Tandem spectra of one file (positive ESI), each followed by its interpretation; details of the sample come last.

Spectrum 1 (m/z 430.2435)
102.0913	11
105.0694	11
115.0389	36
123.1167	169	C9H15+
159.0653	49	C7H11O4+ (piece *CCOC(=O)CCC(=O)OC)
176.0917	53	C7H14NO4+
216.1229	999	C10H18NO4+
242.1385	45	C12H20NO4+
255.1593	12
298.2001	14
430.2434	271	C21H36NO8+ (precursor)
-> Likely COC(=O)CCC(=O)OCCN1C(C)(C)CC(OC(=O)CCC(=O)OC)CC1(C)C (C21H35NO8, [M+H]+). Class: Carboxylic acids and derivatives. RT = 484 s.
Candidates for C21H35NO8 [M+H]+, with the chance of each: 0.77 COC(=O)CCC(=O)OCCN1C(C)(C)CC(OC(=O)CCC(=O)OC)CC1(C)C; 0.23 other

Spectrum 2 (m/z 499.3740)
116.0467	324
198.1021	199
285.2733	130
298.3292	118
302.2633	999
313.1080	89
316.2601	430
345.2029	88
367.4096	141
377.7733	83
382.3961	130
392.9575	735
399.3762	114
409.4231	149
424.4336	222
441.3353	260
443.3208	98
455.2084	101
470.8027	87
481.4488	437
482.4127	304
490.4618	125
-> Composition C27H51N2O6+; not identified further. A better scan would help confirm this. RT = 498 s

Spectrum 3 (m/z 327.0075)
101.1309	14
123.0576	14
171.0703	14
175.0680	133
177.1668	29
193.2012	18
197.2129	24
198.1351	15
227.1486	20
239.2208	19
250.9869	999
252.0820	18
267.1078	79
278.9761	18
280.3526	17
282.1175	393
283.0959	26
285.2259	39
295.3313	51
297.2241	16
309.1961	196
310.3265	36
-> Tentative composition C9H19Cl3O4P+. A better scan would help confirm this. Much of the strong signal is not assigned to this ion. RT = 454 s

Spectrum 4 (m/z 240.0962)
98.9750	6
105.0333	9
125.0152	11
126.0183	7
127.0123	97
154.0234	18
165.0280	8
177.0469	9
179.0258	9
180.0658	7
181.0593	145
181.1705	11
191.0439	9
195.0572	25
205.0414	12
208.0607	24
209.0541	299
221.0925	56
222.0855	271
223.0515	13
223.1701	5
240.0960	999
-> Tentative composition C13H17ClNO+. What was isolated is the M+2 isotope of that ion. RT = 449 s

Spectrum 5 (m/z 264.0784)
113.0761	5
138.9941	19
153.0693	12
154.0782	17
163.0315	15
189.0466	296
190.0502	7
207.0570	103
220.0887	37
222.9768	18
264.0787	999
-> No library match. Ranked ion formulas (unconfirmed): C14H15ClNO2+ (84% of fragment height). Losses from the precursor: CO2 to 220.0887, C2H5NO2 to 189.0466. RT = 464 s

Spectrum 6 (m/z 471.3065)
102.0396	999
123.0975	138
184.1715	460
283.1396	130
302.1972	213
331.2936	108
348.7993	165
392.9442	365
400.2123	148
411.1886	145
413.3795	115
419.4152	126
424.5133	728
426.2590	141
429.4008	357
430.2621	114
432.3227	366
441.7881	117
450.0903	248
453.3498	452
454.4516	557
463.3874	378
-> Tentative composition C24H43N2O7+. A better scan would help confirm this. Much of the strong signal is not assigned to this ion. RT = 474 s

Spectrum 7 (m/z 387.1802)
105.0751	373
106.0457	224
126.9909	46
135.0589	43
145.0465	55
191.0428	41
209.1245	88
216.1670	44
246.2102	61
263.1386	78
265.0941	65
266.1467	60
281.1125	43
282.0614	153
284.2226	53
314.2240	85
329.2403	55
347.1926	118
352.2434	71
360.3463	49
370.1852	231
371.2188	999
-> Tentative composition C22H27O6+. A better scan would help confirm this. Much of the strong signal is not assigned to this ion. RT = 488 s

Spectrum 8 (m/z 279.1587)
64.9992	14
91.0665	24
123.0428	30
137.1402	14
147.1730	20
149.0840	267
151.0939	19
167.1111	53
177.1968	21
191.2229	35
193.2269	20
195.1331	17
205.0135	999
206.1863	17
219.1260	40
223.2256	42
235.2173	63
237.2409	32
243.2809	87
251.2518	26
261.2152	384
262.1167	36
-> Composition C16H23O4+; not identified further. A better scan would help confirm this. Much of the strong signal is not assigned to this ion. RT = 452 s

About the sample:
Organism or sample type: Papio anubis
MS platform: LTQ Orbitrap Velos (Thermo Scientific)
Material: fetal cardiac tissue
Study: MetaboLights MTBLS426 - GNPS Sexual dimorphism in the fetal cardiac response to maternal nutrient restriction.
Repository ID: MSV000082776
